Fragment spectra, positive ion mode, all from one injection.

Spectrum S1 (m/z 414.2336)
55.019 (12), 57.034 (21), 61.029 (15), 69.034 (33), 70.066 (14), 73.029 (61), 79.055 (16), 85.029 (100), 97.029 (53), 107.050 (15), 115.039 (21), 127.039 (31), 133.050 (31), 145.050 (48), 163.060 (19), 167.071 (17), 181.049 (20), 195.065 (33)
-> Tentatively hexyl 6-O-pentopyranosylhexopyranoside, CCCCCCOC1OC(COC2OCC(O)C(O)C2O)C(O)C(O)C1O or a related isomer (C17H32O10, [M+NH4]+). Energy setting: 27.5.
Candidates for C17H32O10 [M+NH4]+, with the chance of each: hexyl 6-O-pentopyranosylhexopyranoside, CCCCCCOC1OC(COC2OCC(O)C(O)C2O)C(O)C(O)C1O (58%); 1-Hexanol arabinosylglucoside, CCCCCCOC1OC(COC2OC(CO)C(O)C2O)C(O)C(O)C1O (3%); not listed (39%)
Annotated peaks: 55.019: C3H3O+; 57.034: C3H5O+; 61.029: C2H5O2+; 69.034: C4H5O+; 73.029: C3H5O2+; 79.055: C6H7+; 85.029: C4H5O2+; 97.029: C5H5O2+; 107.050: C7H7O+; 115.039: C5H7O3+; 127.039: C6H7O3+; 133.050: C5H9O4+; 145.050: C6H9O4+; 163.060: C6H11O5+; 167.071: C9H11O3+; 181.049: C9H9O4+; 195.065: C10H11O4+

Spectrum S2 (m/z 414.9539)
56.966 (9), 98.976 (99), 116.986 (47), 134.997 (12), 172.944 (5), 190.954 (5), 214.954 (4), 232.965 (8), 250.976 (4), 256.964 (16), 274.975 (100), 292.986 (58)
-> Reads as inorganic or metal-containing ion. Energy setting: 27.5.

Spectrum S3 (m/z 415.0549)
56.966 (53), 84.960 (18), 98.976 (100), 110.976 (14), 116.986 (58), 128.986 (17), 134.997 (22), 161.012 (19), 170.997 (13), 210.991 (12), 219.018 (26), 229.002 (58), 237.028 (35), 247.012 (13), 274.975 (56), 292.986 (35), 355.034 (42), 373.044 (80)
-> Likely calcium adduct ion: CaC15H19O11+. Energy setting: 27.5.

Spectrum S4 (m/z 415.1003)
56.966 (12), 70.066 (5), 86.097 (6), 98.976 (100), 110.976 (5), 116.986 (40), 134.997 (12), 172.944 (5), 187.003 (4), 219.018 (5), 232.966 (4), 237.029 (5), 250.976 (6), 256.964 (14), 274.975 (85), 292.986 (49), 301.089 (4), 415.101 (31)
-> By mass alone: 86.097 C5H12N+, 70.066 C4H8N+. Energy setting: 27.5.

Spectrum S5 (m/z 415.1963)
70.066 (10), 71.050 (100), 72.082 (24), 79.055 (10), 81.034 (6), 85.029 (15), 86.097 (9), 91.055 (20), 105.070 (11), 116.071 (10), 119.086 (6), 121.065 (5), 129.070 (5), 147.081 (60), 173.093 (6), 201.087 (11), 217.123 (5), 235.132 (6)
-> Ion C20H31O9+, likely [M+H]+ of C20H30O9; structure open. Energy setting: 27.5.
Annotated peaks: 71.050: C4H7O+; 79.055: C6H7+; 81.034: C5H5O+; 85.029: C4H5O2+; 91.055: C7H7+; 105.070: C8H9+; 119.086: C9H11+; 121.065: C8H9O+; 129.070: C10H9+; 147.081: C10H11O+; 217.123: C14H17O2+

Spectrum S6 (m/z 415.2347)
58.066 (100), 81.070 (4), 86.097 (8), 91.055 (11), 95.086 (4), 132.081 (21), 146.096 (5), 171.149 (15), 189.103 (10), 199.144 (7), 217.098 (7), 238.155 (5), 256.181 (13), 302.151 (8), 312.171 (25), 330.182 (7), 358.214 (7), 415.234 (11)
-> Likely Tentoxin, CC(C)CC1NC(=O)C(C)N(C)C(=O)CNC(=O)C(=Cc2ccccc2)N(C)C1=O or a close isomer (C22H30N4O4, [M+H]+). Likely class: Carboxylic acids and derivatives. Energy setting: 27.5.
Candidates for C22H30N4O4 [M+H]+, with the chance of each: Tentoxin, CC(C)CC1NC(=O)C(C)N(C)C(=O)CNC(=O)C(=Cc2ccccc2)N(C)C1=O (81%); CC(C)CC1NC(=O)C(=Cc2ccccc2)N(C)C(=O)CNC(=O)C(C)N(C)C1=O (5%); not listed (14%)
Annotated peaks: 58.066: C3H8N+; 81.070: C6H9+; 86.097: C5H12N+; 91.055: C7H7+; 95.086: C7H11+; 132.081: C9H10N+; 146.096: C10H12N+; 171.149: C9H19N2O+; 189.103: C11H13N2O+; 199.144: C10H19N2O2+; 217.098: C12H13N2O2+; 238.155: C12H20N3O2+; 256.181: C16H22N3+; 302.151: C16H20N3O3+; 312.171: C18H22N3O2+; 330.182: C18H24N3O3+ (C4H7NO lost); 358.214: C20H28N3O3+ (C2H3NO lost); 415.234: C22H31N4O4+ (precursor)

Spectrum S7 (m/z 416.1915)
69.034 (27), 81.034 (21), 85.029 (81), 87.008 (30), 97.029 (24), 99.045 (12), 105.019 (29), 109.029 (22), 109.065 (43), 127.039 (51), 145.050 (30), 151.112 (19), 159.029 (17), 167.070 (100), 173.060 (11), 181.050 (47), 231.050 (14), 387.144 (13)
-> Tentatively Cc1ccc(C(C)C)cc1OC1OC(COC(=O)CC(=O)O)C(O)C(O)C1O or a related isomer (C19H26O9, [M+NH4]+). Energy setting: 27.5.
Candidates for C19H26O9 [M+NH4]+, with the chance of each: Cc1ccc(C(C)C)cc1OC1OC(COC(=O)CC(=O)O)C(O)C(O)C1O (26%); Cc1ccc(C(C)C)c(OC2OC(COC(=O)CC(=O)O)C(O)C(O)C2O)c1 (in silico) (3%); not listed (71%)
Annotated peaks: 69.034: C4H5O+; 81.034: C5H5O+; 85.029: C4H5O2+; 87.008: C3H3O3+; 97.029: C5H5O2+; 99.045: C5H7O2+; 105.019: C3H5O4+; 109.029: C6H5O2+; 109.065: C7H9O+; 127.039: C6H7O3+; 145.050: C6H9O4+; 151.112: C10H15O+; 159.029: C6H7O5+; 167.070: C9H11O3+; 173.060: C11H9O2+; 181.050: C9H9O4+; 231.050: C9H11O7+

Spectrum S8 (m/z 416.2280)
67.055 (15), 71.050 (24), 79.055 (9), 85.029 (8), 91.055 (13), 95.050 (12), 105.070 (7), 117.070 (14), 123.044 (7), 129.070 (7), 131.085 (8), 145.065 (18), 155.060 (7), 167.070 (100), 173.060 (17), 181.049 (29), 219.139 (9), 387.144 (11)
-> Ion C20H34NO8+, likely [M+NH4]+ of C20H30O8; structure open. Energy setting: 27.5.
Annotated peaks: 67.055: C5H7+; 71.050: C4H7O+; 79.055: C6H7+; 85.029: C4H5O2+; 91.055: C7H7+; 95.050: C6H7O+; 105.070: C8H9+; 117.070: C9H9+; 123.044: C7H7O2+; 129.070: C10H9+; 131.085: C10H11+; 145.065: C10H9O+; 167.070: C9H11O3+; 173.060: C11H9O2+; 181.049: C9H9O4+; 219.139: C14H19O2+

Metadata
Study organism: Platycodon grandiflorus
Mass spectrometer: Q Exactive
Title: Reference metabolome of Platycodon grandiflorus, several tissues, redundant spectra removed
